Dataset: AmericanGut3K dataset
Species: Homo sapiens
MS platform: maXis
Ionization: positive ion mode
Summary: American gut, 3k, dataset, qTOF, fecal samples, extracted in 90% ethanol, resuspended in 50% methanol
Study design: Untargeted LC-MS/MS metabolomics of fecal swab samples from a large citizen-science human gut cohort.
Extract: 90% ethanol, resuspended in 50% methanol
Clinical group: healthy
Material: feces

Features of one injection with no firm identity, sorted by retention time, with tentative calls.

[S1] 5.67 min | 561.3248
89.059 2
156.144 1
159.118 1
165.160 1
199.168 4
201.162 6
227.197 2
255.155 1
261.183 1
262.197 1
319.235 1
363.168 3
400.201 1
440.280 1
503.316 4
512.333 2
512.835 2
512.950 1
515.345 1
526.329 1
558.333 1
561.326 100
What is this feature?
Low-mass fragments fit 89.059 C4H9O2+. Possible markers: 89.059 (polyethylene glycol unit). No formula scored well. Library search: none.

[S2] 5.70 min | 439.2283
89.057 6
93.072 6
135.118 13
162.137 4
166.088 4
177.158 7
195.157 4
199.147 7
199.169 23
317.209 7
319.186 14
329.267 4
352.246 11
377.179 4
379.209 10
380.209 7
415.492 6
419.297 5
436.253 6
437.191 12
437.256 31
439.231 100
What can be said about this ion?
Ion formula probably C21H36NaO8+. A better scan would help confirm this.

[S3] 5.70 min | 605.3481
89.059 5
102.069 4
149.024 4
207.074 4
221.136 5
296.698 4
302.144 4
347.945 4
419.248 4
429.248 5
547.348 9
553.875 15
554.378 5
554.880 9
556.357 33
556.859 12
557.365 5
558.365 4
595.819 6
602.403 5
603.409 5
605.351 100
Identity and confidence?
Ion formula probably C28H54NaO12+. A better scan would help confirm this.

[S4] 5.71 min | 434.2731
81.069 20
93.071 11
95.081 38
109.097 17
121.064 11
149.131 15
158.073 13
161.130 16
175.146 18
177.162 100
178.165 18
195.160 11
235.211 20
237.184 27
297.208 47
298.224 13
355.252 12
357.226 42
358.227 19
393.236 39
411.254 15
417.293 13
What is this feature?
Ion formula probably C21H40NO8+. A better scan would help confirm this. Estimated probability 0.79.
Annotated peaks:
  m/z 357.226 C19H33O6+ loss of C2H7NO2
  m/z 297.208 C20H27NO+•
  m/z 237.184 C15H25O2+
  m/z 177.162 C13H21+
  m/z 175.146 C13H19+
  m/z 149.131 C11H17+
  m/z 121.064 C8H9O+
  m/z 81.069 C6H9+

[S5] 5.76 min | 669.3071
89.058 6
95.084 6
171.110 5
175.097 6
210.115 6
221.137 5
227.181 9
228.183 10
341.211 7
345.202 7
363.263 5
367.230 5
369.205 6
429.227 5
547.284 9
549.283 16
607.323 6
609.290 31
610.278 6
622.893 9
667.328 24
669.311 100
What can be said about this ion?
Ion formula probably C31H50NaO14+. A better scan would help confirm this.

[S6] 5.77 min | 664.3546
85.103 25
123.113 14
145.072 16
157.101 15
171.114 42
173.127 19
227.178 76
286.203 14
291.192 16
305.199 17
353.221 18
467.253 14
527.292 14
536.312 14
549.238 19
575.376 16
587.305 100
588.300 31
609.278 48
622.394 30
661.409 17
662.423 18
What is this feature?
Ion formula probably C31H54NO14+. This ion alone may not settle the call.

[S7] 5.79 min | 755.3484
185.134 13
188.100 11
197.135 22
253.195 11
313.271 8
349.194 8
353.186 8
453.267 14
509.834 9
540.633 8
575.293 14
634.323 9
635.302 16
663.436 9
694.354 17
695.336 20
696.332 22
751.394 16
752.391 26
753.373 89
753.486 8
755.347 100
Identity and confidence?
Ion formula probably C35H56NaO16+. This ion alone may not settle the call.

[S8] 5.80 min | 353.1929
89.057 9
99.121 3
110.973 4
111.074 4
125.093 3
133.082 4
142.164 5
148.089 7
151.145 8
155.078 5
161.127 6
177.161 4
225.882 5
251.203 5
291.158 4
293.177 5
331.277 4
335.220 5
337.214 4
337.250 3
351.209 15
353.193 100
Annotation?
Ion formula probably C17H30NaO6+. A better scan would help confirm this.

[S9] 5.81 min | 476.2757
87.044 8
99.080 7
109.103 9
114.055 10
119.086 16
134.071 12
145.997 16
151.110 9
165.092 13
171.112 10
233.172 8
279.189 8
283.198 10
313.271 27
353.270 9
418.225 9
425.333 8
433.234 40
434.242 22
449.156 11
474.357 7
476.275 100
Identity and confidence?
The ion is C21H44NNaO7P+. A better scan would help confirm this.

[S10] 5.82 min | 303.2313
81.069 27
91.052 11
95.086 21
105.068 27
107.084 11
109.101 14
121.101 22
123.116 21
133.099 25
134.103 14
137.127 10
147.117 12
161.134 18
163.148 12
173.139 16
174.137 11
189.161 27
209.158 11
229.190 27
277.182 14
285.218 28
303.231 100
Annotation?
The ion is C20H31O2+.

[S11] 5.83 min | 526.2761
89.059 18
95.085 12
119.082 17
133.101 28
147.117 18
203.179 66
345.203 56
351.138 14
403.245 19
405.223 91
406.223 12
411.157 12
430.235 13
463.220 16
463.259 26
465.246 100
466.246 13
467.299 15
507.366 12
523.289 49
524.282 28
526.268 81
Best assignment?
Low-mass fragments fit 147.117 C11H15+, 133.101 C10H13+, 95.085 C7H11+, 89.059 C4H9O2+. Possible markers: 89.059 (polyethylene glycol unit). No formula scored well. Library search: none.

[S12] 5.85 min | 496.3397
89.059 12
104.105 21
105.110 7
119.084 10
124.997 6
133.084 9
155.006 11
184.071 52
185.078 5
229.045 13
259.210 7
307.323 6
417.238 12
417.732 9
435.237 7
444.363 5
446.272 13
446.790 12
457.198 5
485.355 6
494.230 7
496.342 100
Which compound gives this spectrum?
Low-mass fragments fit 119.084 C9H11+, 89.059 C4H9O2+. Possible markers: 89.059 (polyethylene glycol unit). No formula scored well. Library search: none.

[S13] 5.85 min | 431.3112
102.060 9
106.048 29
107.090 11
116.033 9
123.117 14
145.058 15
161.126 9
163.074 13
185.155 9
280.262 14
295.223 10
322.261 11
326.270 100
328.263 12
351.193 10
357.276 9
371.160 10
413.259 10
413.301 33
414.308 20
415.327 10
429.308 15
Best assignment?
Ion formula probably C22H43N2O6+.

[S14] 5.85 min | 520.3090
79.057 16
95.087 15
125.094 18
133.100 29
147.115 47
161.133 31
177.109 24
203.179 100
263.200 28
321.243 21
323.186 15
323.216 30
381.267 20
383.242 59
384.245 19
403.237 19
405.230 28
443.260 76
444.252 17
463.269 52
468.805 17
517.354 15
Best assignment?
The ion is C25H46NO10+. A better scan would help confirm this.

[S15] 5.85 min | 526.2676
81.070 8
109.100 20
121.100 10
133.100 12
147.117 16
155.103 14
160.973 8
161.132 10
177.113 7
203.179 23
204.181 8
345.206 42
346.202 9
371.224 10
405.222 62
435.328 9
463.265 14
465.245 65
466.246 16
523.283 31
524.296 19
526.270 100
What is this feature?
Losses from the precursor: C6H12O6 to 346.202. Low-mass fragments fit 161.132 C12H17+, 147.117 C11H15+, 121.100 C9H13+, 109.100 C8H13+, 81.070 C6H9+. No formula scored well. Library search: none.

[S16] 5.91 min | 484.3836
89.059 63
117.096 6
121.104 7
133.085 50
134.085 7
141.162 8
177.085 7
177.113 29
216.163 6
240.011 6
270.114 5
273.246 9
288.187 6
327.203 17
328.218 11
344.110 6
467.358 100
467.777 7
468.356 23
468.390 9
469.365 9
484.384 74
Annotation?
Ion formula probably C24H54NO8+. A better scan would help confirm this. Estimated probability 0.74.
Annotated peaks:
  m/z 484.384 C24H54NO8+ precursor
  m/z 467.358 C24H51O8+ loss of NH3
  m/z 177.113 C11H15NO+•
  m/z 141.162 C10H21+
  m/z 133.085 C6H13O3+
  m/z 89.059 C4H9O2+

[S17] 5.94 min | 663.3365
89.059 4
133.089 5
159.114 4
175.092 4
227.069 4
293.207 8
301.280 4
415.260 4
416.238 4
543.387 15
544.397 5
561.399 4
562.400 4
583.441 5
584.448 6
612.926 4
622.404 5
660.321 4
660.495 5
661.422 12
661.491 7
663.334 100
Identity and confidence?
Low-mass fragments fit 89.059 C4H9O2+. Possible markers: 89.059 (polyethylene glycol unit). No formula scored well. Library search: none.

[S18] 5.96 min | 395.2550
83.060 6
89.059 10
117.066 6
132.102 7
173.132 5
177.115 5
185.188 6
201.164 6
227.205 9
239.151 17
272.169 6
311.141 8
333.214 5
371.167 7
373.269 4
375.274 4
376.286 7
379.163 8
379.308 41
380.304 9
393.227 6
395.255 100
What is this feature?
Ion formula probably C24H36NaO3+. This ion alone may not settle the call.

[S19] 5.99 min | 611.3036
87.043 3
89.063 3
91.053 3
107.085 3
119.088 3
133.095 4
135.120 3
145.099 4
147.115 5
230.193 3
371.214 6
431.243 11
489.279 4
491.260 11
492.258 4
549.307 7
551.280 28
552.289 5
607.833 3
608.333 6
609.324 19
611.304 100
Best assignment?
Ion formula probably C29H48NaO12+. A better scan would help confirm this.

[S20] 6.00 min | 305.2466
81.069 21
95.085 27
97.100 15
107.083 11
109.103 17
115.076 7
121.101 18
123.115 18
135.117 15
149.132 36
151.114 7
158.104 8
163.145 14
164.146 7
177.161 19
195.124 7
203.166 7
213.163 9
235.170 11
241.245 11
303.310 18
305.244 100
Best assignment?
The ion is C20H33O2+.

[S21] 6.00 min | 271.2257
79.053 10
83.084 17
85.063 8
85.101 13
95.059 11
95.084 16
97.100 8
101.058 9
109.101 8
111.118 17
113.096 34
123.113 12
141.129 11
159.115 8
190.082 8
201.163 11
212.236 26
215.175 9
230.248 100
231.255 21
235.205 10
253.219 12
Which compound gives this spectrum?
Losses from the precursor: 2 H2O to 235.205. Low-mass fragments fit 113.096 C7H13O+, 109.101 C8H13+, 97.100 C7H13+, 85.101 C6H13+, 83.084 C6H11+. No formula scored well. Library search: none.

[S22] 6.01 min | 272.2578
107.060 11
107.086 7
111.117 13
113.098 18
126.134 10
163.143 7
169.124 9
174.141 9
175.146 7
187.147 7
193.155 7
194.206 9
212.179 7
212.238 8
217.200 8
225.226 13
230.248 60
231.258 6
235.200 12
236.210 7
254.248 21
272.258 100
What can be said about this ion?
The ion is C16H34NO2+.
